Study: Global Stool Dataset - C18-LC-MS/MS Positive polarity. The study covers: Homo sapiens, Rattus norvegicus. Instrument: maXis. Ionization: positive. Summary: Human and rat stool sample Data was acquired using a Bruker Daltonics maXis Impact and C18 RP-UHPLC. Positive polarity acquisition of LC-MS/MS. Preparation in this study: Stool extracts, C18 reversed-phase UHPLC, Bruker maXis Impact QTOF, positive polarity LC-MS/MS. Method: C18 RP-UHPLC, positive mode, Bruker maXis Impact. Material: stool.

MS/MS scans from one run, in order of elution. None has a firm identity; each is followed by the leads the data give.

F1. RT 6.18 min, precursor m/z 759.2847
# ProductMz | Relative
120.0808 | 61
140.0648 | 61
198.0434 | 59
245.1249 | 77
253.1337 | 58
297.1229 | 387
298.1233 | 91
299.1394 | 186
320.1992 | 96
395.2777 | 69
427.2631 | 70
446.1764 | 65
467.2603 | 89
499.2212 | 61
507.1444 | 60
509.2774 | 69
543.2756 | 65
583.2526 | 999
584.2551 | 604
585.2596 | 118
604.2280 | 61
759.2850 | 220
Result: Ion C39H43N4O12+, likely [M+H]+ of C39H42N4O12; structure open. Class: Tetrapyrroles and derivatives. This scan alone may not settle the call. (p = 0.89).
Peaks: 759.2850 = C39H43N4O12+ precursor | 604.2280 = C32H34N3O9+ (loss of C7H9NO3) | 584.2551 = C37H34N3O4+ (loss of C2H9NO8) | 507.1444 = C31H23O7+ | 320.1992 = C22H26NO+ | 299.1394 = C17H19N2O3+ | 297.1229 = C17H17N2O3+ | 253.1337 = C16H17N2O+ | 120.0808 = C8H10N+

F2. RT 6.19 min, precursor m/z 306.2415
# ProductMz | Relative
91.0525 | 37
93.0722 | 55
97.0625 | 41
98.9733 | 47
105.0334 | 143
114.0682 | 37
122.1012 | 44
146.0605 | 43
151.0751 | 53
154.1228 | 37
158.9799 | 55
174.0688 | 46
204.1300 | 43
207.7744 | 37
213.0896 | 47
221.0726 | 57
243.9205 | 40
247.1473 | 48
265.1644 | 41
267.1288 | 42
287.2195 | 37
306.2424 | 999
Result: Best ion formula, uncertain: C19H32NO2+.

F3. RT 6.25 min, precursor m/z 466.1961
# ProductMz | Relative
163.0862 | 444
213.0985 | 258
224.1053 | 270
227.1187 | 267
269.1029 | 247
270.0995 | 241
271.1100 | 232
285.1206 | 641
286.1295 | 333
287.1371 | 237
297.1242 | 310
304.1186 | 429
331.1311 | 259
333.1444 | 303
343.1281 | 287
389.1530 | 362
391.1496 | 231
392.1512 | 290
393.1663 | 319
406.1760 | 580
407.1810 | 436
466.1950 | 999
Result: Best ion formula, uncertain: C25H28N3O6+. (p = 0.61).
Ranked candidates for C25H27N3O6 [M+H]+: Uroerythrin, C=CC1=C(C)C(=O)N=C1C=c1[nH]c(=Cc2[nH]c(O)c(C)c2CCC(=O)O)c(CCC(=O)O)c1C: 0.22 | C=CC1=C(C)C(=O)NC1=Cc1[nH]c(C=C2NC(=O)C(C)=C2CCC(=O)O)c(CCC(=O)O)c1C: 0.05 | C=CC1=C(C)C(C=c2[nH]c(=Cc3[nH]c(O)c(C)c3CCC(=O)O)c(CCC(=O)O)c2C)=NC1=O: 0.05 | other: 0.68
Peaks: 466.1950 = C25H28N3O6+ precursor | 407.1810 = C23H25N3O4+• | 406.1760 = C23H24N3O4+ (loss of C2H4O2) | 393.1663 = C22H23N3O4+• | 391.1496 = C22H21N3O4+• | 343.1281 = C18H19N2O5+ (loss of C7H9NO) | 333.1444 = C17H21N2O5+ (loss of C8H7NO) | 331.1311 = C22H19O3+ (loss of C3H9N3O3) | 304.1186 = C16H18NO5+ (loss of C9H10N2O) | 297.1242 = C17H17N2O3+ (loss of C8H11NO3) | 287.1371 = C16H19N2O3+ (loss of C9H9NO3) | 286.1295 = C13H20NO6+ (loss of C12H8N2) | 285.1206 = C13H19NO6+• | 270.0995 = C15H14N2O3+• | 269.1029 = C13H17O6+ (loss of C12H11N3) | 227.1187 = C14H15N2O+ | 224.1053 = C15H14NO+ | 213.0985 = C10H15NO4+• | 163.0862 = C9H11N2O+

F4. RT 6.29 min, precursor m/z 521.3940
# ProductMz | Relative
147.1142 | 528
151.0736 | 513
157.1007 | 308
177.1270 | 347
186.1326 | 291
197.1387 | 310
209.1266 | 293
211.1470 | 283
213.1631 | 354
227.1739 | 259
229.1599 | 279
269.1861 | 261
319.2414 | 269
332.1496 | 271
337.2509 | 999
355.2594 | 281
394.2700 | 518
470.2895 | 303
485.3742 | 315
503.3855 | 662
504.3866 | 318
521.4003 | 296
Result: Best ion formula, uncertain: C30H53N2O5+.

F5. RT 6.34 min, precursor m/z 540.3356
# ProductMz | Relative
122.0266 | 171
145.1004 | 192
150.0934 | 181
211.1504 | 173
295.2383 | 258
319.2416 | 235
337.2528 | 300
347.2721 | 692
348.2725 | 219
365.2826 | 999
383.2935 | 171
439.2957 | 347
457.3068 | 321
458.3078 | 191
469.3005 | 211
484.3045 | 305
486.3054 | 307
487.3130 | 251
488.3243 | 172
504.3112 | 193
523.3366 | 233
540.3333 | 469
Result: Ion formula C29H50NO6S+; adduct and structure open. Class: Steroids and steroid derivatives. This scan alone may not settle the call. (p = 0.93).
Peaks: 540.3333 = C29H50NO6S+ precursor | 504.3112 = C29H46NO4S+ (loss of 2 H2O) | 487.3130 = C29H45NO3S+• | 469.3005 = C29H43NO2S+• | 458.3078 = C28H44NO2S+ (loss of CH6O4) | 383.2935 = C26H39O2+ (loss of C3H11NO4S) | 365.2826 = C26H37O+ (loss of C3H13NO5S) | 347.2721 = C26H35+ (loss of C3H15NO6S) | 211.1504 = C13H23S+ | 150.0934 = C6H16NOS+ | 145.1004 = C11H13+ | 122.0266 = C3H8NO2S+

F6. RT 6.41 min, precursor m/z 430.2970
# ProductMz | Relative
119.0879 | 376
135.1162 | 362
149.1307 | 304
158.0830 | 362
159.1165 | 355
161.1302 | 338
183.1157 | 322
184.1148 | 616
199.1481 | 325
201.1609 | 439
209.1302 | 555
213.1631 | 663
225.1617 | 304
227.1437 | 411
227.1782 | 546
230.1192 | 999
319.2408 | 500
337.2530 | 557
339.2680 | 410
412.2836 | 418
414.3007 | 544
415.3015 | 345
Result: Ion formula C26H40NO4+; adduct and structure open. This scan alone may not settle the call.

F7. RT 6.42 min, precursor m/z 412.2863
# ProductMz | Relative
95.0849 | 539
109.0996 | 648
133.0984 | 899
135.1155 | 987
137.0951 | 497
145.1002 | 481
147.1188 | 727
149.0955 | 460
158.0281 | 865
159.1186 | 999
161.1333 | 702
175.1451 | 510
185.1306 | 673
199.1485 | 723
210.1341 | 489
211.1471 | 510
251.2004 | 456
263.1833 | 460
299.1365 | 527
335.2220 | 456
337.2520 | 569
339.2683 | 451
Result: Best ion formula, uncertain: C26H38NO3+. This scan alone may not settle the call.

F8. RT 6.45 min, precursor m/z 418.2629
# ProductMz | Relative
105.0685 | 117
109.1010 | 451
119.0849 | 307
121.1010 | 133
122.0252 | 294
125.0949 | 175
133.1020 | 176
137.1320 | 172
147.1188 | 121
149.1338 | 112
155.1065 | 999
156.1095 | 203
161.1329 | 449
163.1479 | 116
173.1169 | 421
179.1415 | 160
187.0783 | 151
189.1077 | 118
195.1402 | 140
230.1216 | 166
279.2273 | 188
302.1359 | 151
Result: Ion C21H40NO5S+, likely [M+H]+ of C21H39NO5S; structure open. (p = 0.74).
Peaks: 230.1216 = C11H20NO2S+ (loss of C10H20O3) | 187.0783 = C9H15O2S+ | 173.1169 = C9H17O3+ | 163.1479 = C12H19+ | 161.1329 = C12H17+ | 155.1065 = C9H15O2+ | 137.1320 = C10H17+ | 125.0949 = C8H13O+ | 121.1010 = C9H13+ | 119.0849 = C9H11+ | 109.1010 = C8H13+
